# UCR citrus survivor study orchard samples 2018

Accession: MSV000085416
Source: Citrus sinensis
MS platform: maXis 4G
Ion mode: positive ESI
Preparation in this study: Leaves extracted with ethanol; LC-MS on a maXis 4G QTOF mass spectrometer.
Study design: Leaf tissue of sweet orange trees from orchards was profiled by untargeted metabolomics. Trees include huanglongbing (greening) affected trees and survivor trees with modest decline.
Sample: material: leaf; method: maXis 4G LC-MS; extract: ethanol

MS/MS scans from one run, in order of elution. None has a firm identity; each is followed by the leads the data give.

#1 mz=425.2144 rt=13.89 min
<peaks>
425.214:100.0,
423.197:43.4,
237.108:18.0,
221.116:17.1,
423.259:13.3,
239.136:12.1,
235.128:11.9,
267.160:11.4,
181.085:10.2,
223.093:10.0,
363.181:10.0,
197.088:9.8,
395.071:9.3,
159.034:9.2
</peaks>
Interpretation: Best ion formula, uncertain: C20H34NaO8+. The call may need more than this one scan.

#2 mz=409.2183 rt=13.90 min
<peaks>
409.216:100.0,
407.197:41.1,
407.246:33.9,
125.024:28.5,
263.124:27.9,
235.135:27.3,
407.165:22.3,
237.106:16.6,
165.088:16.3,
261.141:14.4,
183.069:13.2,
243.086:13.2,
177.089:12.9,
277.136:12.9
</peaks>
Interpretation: Formula: undetermined. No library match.

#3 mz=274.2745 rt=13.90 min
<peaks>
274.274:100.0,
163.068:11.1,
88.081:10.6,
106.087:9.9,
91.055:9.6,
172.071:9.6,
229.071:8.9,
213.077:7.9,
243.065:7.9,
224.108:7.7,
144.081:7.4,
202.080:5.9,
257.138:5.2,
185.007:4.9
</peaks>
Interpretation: Composition C16H36NO2+; not identified further. A better scan would help confirm this.

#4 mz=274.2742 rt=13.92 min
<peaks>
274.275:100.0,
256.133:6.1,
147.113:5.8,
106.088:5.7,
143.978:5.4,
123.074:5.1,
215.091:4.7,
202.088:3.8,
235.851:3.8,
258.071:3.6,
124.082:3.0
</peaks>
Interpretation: Best ion formula, uncertain: C16H36NO2+.

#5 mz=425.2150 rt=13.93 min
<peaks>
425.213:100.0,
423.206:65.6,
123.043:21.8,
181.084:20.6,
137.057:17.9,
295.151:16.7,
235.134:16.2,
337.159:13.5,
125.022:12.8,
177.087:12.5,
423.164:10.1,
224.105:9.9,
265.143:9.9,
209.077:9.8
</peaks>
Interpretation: Best ion formula, uncertain: C20H34NaO8+. The call may need more than this one scan.

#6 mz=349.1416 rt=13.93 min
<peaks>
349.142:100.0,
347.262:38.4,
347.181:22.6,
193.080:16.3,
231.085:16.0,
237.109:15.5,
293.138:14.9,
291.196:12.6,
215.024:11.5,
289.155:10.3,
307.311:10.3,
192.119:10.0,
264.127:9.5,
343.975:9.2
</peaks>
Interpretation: Composition C20H22NaO4+; not identified further. This ion alone may not settle the call.

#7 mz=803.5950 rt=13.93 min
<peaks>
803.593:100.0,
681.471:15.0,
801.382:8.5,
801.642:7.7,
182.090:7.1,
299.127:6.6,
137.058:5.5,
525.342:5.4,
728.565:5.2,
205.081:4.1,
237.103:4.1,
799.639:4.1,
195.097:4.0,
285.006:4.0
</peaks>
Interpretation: Neutral losses: C2H5NO2 to 728.565. Formula: undetermined. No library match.

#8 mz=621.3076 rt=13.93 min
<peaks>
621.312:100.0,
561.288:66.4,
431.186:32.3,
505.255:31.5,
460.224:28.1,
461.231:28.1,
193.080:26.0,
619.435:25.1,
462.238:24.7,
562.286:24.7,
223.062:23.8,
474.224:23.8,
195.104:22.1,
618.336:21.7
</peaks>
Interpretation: Neutral losses: C2H4O2 to 561.288. Formula: undetermined. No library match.

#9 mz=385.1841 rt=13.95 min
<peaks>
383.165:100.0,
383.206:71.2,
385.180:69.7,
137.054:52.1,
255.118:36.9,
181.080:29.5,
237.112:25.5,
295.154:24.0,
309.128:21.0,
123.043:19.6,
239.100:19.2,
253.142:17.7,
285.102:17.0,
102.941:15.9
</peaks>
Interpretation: Neutral losses: C5H8O4 to 253.142. Formula: undetermined. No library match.

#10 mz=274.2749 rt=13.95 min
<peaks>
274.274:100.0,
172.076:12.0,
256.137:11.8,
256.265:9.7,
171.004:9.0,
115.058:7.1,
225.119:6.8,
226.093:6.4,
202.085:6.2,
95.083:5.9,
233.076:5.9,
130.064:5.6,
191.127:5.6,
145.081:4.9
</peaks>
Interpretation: Neutral losses: H2O to 256.265. Best ion formula, uncertain: C16H36NO2+. A better scan would help confirm this.

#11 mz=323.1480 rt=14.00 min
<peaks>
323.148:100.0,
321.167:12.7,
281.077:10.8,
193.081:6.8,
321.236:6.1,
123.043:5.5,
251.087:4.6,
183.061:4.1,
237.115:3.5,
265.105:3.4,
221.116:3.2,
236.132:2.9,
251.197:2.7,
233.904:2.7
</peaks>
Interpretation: Formula: undetermined. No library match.

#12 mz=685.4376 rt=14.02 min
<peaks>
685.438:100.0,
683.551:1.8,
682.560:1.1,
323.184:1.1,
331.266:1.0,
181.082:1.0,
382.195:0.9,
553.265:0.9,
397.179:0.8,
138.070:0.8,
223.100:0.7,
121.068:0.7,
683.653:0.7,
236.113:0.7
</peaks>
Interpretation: Best ion formula, uncertain: C42H63NaO4P+. This ion alone may not settle the call.

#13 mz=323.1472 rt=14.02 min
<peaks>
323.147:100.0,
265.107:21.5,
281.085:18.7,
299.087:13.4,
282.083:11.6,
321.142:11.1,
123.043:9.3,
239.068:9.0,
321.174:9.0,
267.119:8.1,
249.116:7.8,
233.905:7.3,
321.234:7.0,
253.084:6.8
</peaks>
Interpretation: Best ion formula, uncertain: C15H24NaO6+. The call may need more than this one scan.

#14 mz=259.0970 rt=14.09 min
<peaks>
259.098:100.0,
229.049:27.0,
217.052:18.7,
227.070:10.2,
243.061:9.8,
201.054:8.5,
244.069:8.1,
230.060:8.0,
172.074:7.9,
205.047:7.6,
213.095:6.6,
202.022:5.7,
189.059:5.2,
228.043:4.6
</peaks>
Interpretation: Neutral losses: CH4O to 227.070. Composition C15H15O4+; not identified further.

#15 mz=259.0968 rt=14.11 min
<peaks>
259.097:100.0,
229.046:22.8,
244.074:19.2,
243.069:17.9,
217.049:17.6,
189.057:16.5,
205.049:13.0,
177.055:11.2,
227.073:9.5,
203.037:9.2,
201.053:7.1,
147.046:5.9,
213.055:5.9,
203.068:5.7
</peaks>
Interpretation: Neutral losses: C2H6O to 213.055. Composition C15H15O4+; not identified further.

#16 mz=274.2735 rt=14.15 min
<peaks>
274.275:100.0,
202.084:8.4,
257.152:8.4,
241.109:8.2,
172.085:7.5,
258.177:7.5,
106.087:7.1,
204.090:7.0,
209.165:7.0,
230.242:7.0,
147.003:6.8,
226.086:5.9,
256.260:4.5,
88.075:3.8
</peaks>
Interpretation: Best ion formula, uncertain: C16H36NO2+.

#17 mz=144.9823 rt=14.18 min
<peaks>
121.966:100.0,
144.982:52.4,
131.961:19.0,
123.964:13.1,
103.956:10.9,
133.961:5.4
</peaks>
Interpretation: Likely inorganic or metal-containing ion.

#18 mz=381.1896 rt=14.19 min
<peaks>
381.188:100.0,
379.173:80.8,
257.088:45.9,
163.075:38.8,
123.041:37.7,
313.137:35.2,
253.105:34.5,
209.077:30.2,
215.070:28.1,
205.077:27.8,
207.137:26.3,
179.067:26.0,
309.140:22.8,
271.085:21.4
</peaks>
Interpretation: Formula: undetermined. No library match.

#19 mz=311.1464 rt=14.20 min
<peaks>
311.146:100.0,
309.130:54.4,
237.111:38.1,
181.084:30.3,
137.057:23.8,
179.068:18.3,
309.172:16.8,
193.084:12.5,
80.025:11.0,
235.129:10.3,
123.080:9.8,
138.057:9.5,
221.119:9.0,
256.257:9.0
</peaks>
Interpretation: Best ion formula, uncertain: C14H24NaO6+.

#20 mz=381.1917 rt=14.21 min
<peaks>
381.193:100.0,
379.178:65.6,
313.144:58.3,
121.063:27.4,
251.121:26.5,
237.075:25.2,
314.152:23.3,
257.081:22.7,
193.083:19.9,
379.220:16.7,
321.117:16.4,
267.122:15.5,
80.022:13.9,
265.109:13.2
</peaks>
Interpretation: Best ion formula, uncertain: C20H29O7+. A better scan would help confirm this.

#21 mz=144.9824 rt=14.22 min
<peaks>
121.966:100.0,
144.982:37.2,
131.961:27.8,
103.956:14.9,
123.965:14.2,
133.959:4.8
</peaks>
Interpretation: Likely inorganic or metal-containing ion.

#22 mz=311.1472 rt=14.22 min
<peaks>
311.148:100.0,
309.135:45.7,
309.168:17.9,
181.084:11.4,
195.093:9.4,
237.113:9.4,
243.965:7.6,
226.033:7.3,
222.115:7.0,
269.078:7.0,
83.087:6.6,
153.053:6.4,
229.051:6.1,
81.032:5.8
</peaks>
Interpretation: Best ion formula, uncertain: C14H24NaO6+. A better scan would help confirm this.

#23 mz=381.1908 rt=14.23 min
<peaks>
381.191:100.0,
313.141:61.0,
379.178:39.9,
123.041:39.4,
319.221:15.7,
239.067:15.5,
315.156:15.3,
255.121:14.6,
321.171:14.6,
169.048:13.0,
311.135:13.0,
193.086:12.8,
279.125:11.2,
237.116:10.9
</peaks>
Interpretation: Neutral losses: C2H4O2 to 321.171. Best ion formula, uncertain: C20H29O7+. A better scan would help confirm this.

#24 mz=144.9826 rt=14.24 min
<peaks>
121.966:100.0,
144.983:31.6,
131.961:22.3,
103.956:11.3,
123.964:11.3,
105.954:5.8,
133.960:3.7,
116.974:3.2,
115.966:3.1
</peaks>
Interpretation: Likely inorganic or metal-containing ion.

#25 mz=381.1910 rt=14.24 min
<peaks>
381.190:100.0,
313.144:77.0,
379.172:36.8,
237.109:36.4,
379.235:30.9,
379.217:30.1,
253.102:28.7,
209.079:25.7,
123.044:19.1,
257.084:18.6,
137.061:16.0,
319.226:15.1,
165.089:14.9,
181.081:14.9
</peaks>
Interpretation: Best ion formula, uncertain: C20H29O7+. A better scan would help confirm this.

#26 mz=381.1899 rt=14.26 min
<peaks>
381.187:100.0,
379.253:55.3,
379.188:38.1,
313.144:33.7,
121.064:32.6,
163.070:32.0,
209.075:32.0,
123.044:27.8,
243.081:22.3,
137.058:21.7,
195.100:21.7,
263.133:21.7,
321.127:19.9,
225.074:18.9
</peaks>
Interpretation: Low-mass fragments fit 123.044 C7H7O2+. Formula: undetermined. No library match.

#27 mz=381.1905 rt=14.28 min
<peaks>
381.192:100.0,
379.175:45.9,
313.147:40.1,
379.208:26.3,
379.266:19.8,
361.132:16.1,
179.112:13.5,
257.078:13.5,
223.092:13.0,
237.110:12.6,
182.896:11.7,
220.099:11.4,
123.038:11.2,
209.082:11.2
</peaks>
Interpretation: Best ion formula, uncertain: C20H29O7+. A better scan would help confirm this.

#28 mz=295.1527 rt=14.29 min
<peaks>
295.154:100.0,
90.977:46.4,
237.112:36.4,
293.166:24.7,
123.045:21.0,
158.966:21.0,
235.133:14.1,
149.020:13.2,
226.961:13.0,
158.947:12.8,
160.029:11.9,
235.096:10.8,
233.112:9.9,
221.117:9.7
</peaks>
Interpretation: Formula: undetermined. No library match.

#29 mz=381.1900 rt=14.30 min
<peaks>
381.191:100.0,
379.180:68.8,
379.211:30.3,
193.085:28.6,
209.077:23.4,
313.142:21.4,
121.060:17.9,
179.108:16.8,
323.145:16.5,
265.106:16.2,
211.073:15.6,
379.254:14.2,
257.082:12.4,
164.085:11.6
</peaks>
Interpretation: Best ion formula, uncertain: C20H29O7+. A better scan would help confirm this. Much of the strong signal is not assigned to this ion.
